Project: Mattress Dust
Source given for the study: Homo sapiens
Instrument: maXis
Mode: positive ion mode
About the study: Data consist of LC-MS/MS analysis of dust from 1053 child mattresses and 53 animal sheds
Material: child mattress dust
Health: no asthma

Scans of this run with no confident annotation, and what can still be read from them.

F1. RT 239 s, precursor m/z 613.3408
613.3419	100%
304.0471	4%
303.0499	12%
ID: Composition C26H54NaO14+; not identified further. Another ion of the same compound would help confirm this.

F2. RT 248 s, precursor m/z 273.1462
273.1454	100% = C13H17N6O+ precursor
231.1252	5%
230.1224	3%
229.1187	26% = C11H13N6+ loss of C2H4O
187.0974	6% = C10H11N4+ loss of C3H6N2O
186.0744	3%
170.0694	4% = C10H8N3+ loss of C3H9N3O
162.0808	3%
161.0822	23% = C8H9N4+ loss of C5H8N2O
155.0945	6% = C6H11N4O+ loss of C7H6N2
146.0740	3%
144.0555	19% = C8H6N3+ loss of C5H11N3O
130.0936	4%
119.0602	13% = C7H7N2+ loss of C6H10N4O
113.0713	8% = C5H9N2O+ loss of C8H8N4
111.0655	4% = C4H7N4+ loss of C9H10N2O
ID: [M+H]+ of C13H16N6O, probably 6-morpholin-4-yl-2-N-phenyl-1,3,5-triazine-2,4-diamine, Nc1nc(Nc2ccccc2)nc(N2CCOCC2)n1. Likely class: Triazines. (p = 0.75).
Candidates for C13H16N6O [M+H]+, with the chance of each: 6-morpholin-4-yl-2-N-phenyl-1,3,5-triazine-2,4-diamine, Nc1nc(Nc2ccccc2)nc(N2CCOCC2)n1 0.75; other 0.25

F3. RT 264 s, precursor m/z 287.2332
185.1728	11%
184.1692	100% = C11H22NO+ from *CCCNC(=O)CCCCCCC
169.1254	5%
127.1120	15% = C8H15O+ from *C(=O)CCCCCCC
ID: [M+H]+ of C15H30N2O3, probably carboxymethyl-dimethyl-[3-(octanoylamino)propyl]azanium, CCCCCCCC(=O)NCCC[N+](C)(C)CC(=O)[O-]. (p = 0.82).
Candidates for C15H30N2O3 [M+H]+, with the chance of each: carboxymethyl-dimethyl-[3-(octanoylamino)propyl]azanium, CCCCCCCC(=O)NCCC[N+](C)(C)CC(=O)[O-] 0.82; other 0.18

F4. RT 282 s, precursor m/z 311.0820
311.0814	16% = C12H15N4O4S+ precursor
245.1033	10% = C12H13N4O2+ loss of H2O2S
230.0789	6%
218.0226	8% = C6H8N3O4S+ from *S(=O)(=O)Nc1cc(OC)nc(OC)n1
173.0590	14%
157.0793	6%
156.0770	100% = C6H10N3O2+ from *Nc1cc(OC)nc(OC)n1
156.0115	28% = C6H6NO2S+ from *S(=O)(=O)c1ccc(N)cc1
155.0678	7%
154.0619	11% = C6H8N3O2+ from *Nc1cc(OC)nc(OC)n1
141.0530	8%
108.0448	54% = C6H6NO+
ID: [M+H]+ of C12H14N4O4S, probably Sulfadimethoxine, COc1cc(NS(=O)(=O)c2ccc(N)cc2)nc(OC)n1. Likely class: Benzene and substituted derivatives. (p = 0.78).
Candidates for C12H14N4O4S [M+H]+, with the chance of each: Sulfadimethoxine, COc1cc(NS(=O)(=O)c2ccc(N)cc2)nc(OC)n1 0.78; sulphamoprine, COc1cc(OC)nc(NS(=O)(=O)c2ccc(N)cc2)n1 0.09; Sulfadoxine, COc1ncnc(NS(=O)(=O)c2ccc(N)cc2)c1OC 0.05; other 0.08

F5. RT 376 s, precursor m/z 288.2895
288.2887	100% = C17H38NO2+ precursor
241.2364	6%
214.2524	13% = C14H32N+ loss of C3H6O2
167.0337	6%
120.1019	5% = C5H14NO2+ loss of C12H24
119.0521	2%
118.0850	4% = C5H12NO2+ loss of C12H26
102.0930	6% = C5H12NO+ loss of C12H26O
ID: [M]+ of C17H38NO2; a weak lead is 2,3-dihydroxypropyl-dodecyl-dimethylazanium, CCCCCCCCCCCC[N+](C)(C)CC(O)CO or something close to it. (p = 0.62).
Candidates for C17H38NO2 [M]+, with the chance of each: 2,3-dihydroxypropyl-dodecyl-dimethylazanium, CCCCCCCCCCCC[N+](C)(C)CC(O)CO 0.62; other 0.38

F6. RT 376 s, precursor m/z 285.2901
285.2893	9% = C17H37N2O+ precursor
242.2388	6%
241.2325	20%
240.2321	100% = C15H30NO+ loss of C2H7N
214.2526	20% = C14H32N+ loss of C3H5NO
184.1789	7%
183.1740	13% = C12H23O+ loss of C5H14N2
167.0349	11%
147.0414	6%
120.1027	9%
109.1005	7% = C8H13+ loss of C9H24N2O
ID: C17H37N2O+; most likely C17H36N2O as [M+H]+. No structure assigned. (p = 0.71).
Candidates for C17H36N2O [M+H]+, with the chance of each: N-[3-(Dimethylamino)propyl]dodecanamide, CCCCCCCCCCCC(=O)NCCCN(C)C 0.44; other 0.56

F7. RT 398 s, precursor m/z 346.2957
229.2056	13%
228.2042	27%
227.2002	100% = C14H27O2+ loss of C5H13NO2
95.0840	5% = C7H11+
ID: Ion formula probably C19H40NO4+. A better scan would help confirm this. (p = 0.81)

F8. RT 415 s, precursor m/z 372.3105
372.3094	8% = C21H42NO4+ precursor
268.2637	14% = C17H34NO+ loss of C4H8O3
254.2194	14%
253.2161	100% = C16H29O2+ loss of C5H13NO2
ID: Ion formula probably C21H42NO4+. (p = 0.64).
Candidates for C21H42NO4 [M]+, with the chance of each: CCCCCCCCCCCC(CC(=O)OCC[N+](C)(C)C)OC(C)=O (in silico) 0.11; other 0.89

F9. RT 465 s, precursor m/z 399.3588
297.2980	18%
296.2956	100% = C19H38NO+ loss of C4H9NO2
281.2471	14% = C18H33O2+ loss of C5H14N2O
ID: [M+H]+ of C23H46N2O3; probably pendecamaine, CCCCCCCCCCCCCCCC(=O)NCCC[N+](C)(C)CC(=O)[O-] or a near isomer. Likely class: Carboxylic acids and derivatives. (p = 0.80).
Candidates for C23H46N2O3 [M+H]+, with the chance of each: pendecamaine, CCCCCCCCCCCCCCCC(=O)NCCC[N+](C)(C)CC(=O)[O-] 0.80; other 0.20

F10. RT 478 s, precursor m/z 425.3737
323.3127	21%
322.3105	100% = C21H40NO+ loss of C4H9NO2
308.2650	12%
307.2630	38% = C20H35O2+ loss of C5H14N2O
ID: [M+H]+ of C25H48N2O3; a weak lead is CCCCCCCCC=CCCCCCCCC(=O)NCCC[N+](C)(C)CC(=O)[O-] or something close to it. (p = 0.66).
Candidates for C25H48N2O3 [M+H]+, with the chance of each: CCCCCCCCC=CCCCCCCCC(=O)NCCC[N+](C)(C)CC(=O)[O-] 0.66; other 0.34

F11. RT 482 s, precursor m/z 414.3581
414.3580	10% = C24H48NO4+ precursor
296.2692	6%
295.2636	38% = C19H35O2+ loss of C5H13NO2
282.2490	19%
281.2477	100% = C18H33O2+ loss of C6H15NO2
136.9221	4%
ID: Ion formula probably C24H48NO4+. (p = 0.66).
Candidates for C24H48NO4 [M]+, with the chance of each: 2-(3-acetyloxyheptadecanoyloxy)ethyl-trimethylazanium, CCCCCCCCCCCCCCC(CC(=O)OCC[N+](C)(C)C)OC(C)=O 0.13; CCCCCCCCCCCCCC(CC(=O)OCC[N+](C)(C)C)OC(=O)CC 0.05; other 0.82

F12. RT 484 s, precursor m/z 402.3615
402.3594	17% = C23H48NO4+ precursor
285.2699	4%
284.2676	49%
283.8167	5%
283.2663	100% = C18H35O2+ loss of C5H13NO2
ID: Ion formula probably C23H48NO4+. (p = 0.63).
Candidates for C23H48NO4 [M]+, with the chance of each: 2-hexadecanoyloxyethyl-bis(2-hydroxyethyl)-methylazanium, CCCCCCCCCCCCCCCC(=O)OCC[N+](C)(CCO)CCO 0.47; other 0.53

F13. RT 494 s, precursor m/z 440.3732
440.3697	16% = C26H50NO4+ precursor
309.2686	6%
308.2651	21%
307.2627	100% = C20H35O2+ loss of C6H15NO2
ID: Ion formula probably C26H50NO4+. (p = 0.57).
Candidates for C26H50NO4 [M]+, with the chance of each: CCCCCC=CCC=CCCCCCCCC(=O)OCC[N+](C)(C)CCOCCO (in silico) 0.17; other 0.83

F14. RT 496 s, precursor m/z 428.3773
428.3743	16% = C25H50NO4+ precursor
310.2830	37%
309.2814	100% = C20H37O2+ loss of C5H13NO2
ID: [M]+ of C25H50NO4; a weak lead is CCCCCCCCC=CCCCCCCCC(=O)OCC[N+](C)(CCO)CCO or something close to it. (p = 0.59).
Candidates for C25H50NO4 [M]+, with the chance of each: CCCCCCCCC=CCCCCCCCC(=O)OCC[N+](C)(CCO)CCO 0.59; other 0.41

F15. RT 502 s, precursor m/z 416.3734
416.3723	12% = C24H50NO4+ precursor
298.2810	19%
297.2787	100% = C19H37O2+ loss of C5H13NO2
ID: Ion formula probably C24H50NO4+. (p = 0.75).
Candidates for C24H50NO4 [M]+, with the chance of each: CCCCCCCCCCCCCCCCC(=O)OCC[N+](C)(CCO)CCO (in silico) 0.11; other 0.89

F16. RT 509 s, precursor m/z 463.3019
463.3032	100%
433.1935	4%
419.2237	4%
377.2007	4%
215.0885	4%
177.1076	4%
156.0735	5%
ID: Composition C25H44NaO6+; not identified further. Another ion of the same compound would help confirm this.

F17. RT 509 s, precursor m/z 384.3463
384.3470	13% = C23H46NO3+ precursor
285.2687	4%
284.2657	22%
283.2623	100% = C18H35O2+ loss of C5H11NO
ID: Ion formula probably C23H46NO3+. (p = 0.85)

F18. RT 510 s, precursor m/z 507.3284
507.3287	42% = C29H47O7+ precursor
310.2821	17%
309.2785	100% = C20H37O2+ loss of C9H10O5
244.0844	4%
ID: [M+H]+ of C29H46O7; a weak lead is CCCCCCCC(=O)OC1CCC2(C)OC2C(O)C2=C(C)C(=O)OC2(OC)CC(C)=CCCC1C or something close to it. A better scan would help confirm this. (p = 0.57).
Candidates for C29H46O7 [M+H]+, with the chance of each: CCCCCCCC(=O)OC1CCC2(C)OC2C(O)C2=C(C)C(=O)OC2(OC)CC(C)=CCCC1C 0.37; other 0.63

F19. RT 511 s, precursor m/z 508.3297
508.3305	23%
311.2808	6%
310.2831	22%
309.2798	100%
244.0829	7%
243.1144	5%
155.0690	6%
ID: Ion formula probably C29H47O7+. What was isolated is the M+1 isotope of that ion. (p = 0.55)
